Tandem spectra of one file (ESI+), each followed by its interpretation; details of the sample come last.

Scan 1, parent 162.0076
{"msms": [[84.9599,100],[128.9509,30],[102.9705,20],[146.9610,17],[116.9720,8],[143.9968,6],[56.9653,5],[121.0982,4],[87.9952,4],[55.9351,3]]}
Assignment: Reads as inorganic or metal-containing ion. RT = 18 s

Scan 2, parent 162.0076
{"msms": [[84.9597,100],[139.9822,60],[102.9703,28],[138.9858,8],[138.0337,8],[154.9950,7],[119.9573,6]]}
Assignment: Reads as inorganic or metal-containing ion. RT = 142 s

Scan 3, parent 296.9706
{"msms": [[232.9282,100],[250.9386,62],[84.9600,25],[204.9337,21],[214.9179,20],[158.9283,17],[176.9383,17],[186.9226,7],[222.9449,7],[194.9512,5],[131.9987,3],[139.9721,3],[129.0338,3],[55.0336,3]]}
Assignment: Reads as inorganic or metal-containing ion. RT = 190 s

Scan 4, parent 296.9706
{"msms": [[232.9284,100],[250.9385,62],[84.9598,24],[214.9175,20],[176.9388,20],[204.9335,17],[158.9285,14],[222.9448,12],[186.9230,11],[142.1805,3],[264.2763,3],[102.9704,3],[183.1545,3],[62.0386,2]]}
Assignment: Reads as inorganic or metal-containing ion. RT = 225 s

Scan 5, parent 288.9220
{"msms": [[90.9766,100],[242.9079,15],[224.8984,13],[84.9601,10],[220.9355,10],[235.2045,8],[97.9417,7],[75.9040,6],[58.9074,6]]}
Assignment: Reads as inorganic or metal-containing ion. A better scan would help confirm this. RT = 267 s

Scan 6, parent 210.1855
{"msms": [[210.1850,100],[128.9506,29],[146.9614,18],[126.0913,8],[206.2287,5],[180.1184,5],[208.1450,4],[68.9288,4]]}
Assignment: Reads as inorganic or metal-containing ion. RT = 270 s

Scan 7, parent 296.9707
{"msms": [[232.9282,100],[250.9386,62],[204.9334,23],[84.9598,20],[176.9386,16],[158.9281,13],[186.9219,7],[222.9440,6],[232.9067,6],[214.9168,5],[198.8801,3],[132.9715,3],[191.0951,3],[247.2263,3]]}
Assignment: Reads as inorganic or metal-containing ion. RT = 287 s

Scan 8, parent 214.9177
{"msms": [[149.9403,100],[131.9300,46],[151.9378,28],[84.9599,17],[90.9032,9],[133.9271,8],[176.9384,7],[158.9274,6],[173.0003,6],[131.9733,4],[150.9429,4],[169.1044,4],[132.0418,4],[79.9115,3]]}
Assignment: Reads as inorganic or metal-containing ion. RT = 337 s

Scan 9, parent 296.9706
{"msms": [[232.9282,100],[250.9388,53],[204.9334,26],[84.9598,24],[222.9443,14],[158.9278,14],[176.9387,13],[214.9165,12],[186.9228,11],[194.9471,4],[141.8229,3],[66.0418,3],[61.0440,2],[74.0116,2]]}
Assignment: Reads as inorganic or metal-containing ion. RT = 338 s

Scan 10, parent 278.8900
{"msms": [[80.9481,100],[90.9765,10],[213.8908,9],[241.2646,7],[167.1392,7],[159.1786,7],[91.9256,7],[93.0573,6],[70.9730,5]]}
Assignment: Reads as inorganic or metal-containing ion. RT = 419 s

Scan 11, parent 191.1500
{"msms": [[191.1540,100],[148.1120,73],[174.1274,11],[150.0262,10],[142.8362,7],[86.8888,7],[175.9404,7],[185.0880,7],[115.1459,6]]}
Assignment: No confident formula. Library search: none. RT = 513 s

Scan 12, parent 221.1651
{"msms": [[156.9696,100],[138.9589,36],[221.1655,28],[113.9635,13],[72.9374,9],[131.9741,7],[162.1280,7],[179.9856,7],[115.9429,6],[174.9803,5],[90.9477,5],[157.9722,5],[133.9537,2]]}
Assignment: Reads as inorganic or metal-containing ion. RT = 535 s

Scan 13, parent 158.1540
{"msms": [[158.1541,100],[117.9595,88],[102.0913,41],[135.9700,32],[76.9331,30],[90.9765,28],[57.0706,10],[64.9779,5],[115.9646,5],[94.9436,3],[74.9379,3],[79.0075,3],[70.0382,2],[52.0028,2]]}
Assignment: C9H20NO+; most likely C9H19NO as [M+H]+. No structure assigned. RT = 542 s

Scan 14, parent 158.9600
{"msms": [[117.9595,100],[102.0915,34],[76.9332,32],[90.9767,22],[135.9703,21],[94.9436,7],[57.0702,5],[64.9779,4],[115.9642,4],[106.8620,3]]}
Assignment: Reads as inorganic or metal-containing ion. RT = 544 s

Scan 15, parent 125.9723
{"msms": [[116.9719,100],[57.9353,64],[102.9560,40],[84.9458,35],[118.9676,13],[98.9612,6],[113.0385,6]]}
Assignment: Reads as inorganic or metal-containing ion. RT = 585 s

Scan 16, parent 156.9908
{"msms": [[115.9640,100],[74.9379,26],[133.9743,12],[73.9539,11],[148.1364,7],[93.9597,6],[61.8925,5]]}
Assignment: Reads as inorganic or metal-containing ion. RT = 653 s

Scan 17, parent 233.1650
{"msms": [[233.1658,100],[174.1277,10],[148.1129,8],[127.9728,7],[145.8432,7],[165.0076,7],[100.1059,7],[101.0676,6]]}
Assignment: Best ion formula, uncertain: C14H21N2O+. A better scan would help confirm this. RT = 676 s

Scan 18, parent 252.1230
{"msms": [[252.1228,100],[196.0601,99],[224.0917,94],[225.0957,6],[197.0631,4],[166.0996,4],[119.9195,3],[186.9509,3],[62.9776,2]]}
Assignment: [M+H]+ of C13H17NO4, probably CCOC(=O)c1cc(C(=O)OCC)c(C)nc1C. RT = 704 s.
Annotated peaks: 252.1228: C13H18NO4+ (precursor); 224.0917: C11H14NO4+ loss of C2H4; 196.0601: C9H10NO4+ loss of C4H8
Structure candidates for C13H17NO4 [M+H]+, most likely first: CCOC(=O)c1cc(C(=O)OCC)c(C)nc1C: 0.73; none of these: 0.27

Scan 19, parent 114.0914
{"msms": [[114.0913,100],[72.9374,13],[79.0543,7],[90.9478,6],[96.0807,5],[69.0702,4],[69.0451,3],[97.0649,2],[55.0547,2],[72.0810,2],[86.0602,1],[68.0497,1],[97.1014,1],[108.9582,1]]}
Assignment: [M+H]+ of C6H11NO; best candidate, uncertain: Caprolactam, OC1=NCCCCC1. RT = 705 s.
Annotated peaks: 114.0913: C6H12NO+ (precursor); 97.0649: C6H9O+ loss of NH3; 96.0807: C6H10N+ loss of H2O; 86.0602: C4H8NO+ loss of C2H4; 79.0543: C6H7+ loss of H2O + NH3; 72.0810: C4H10N+ loss of C2H2O; 69.0702: C5H9+ loss of CH3NO; 68.0497: C4H6N+ loss of C2H6O; 55.0547: C4H7+ loss of C2H5NO
Structure candidates, most likely first: Caprolactam, OC1=NCCCCC1 as [M+H]+: 0.66; Aminocaproic acid, NCCCCCC(=O)O as [M+H-H2O]+: 0.04; none of these: 0.30

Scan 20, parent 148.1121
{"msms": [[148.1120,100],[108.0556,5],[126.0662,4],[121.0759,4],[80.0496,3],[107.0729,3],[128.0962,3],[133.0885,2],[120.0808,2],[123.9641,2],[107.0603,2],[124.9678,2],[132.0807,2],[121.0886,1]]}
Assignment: Best ion formula, uncertain: C10H14N+. RT = 706 s

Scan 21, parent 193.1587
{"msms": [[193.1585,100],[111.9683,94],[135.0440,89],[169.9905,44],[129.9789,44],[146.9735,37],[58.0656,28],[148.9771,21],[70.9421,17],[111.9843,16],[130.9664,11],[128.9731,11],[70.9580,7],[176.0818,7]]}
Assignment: Best ion formula, uncertain: C13H21O+. This spectrum alone may not be enough to confirm it. Much of the strong signal is not assigned to this ion. RT = 711 s

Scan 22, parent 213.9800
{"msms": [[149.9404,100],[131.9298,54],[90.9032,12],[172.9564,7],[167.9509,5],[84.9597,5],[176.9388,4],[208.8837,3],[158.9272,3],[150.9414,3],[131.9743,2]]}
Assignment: Reads as inorganic or metal-containing ion. RT = 716 s

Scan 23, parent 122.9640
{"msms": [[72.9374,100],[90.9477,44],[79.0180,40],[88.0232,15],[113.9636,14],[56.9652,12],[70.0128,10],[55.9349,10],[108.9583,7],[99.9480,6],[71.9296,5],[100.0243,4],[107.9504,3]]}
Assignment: Reads as inorganic or metal-containing ion. RT = 717 s

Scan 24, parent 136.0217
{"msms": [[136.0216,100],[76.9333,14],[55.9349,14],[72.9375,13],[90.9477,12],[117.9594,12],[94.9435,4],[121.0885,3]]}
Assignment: Reads as inorganic or metal-containing ion. RT = 748 s

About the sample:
MS platform: Q Exactive
Sample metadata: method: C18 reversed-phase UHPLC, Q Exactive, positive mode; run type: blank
Project: SEED - Rat Cecum
Keywords: SEED, CMI, rat, cecum
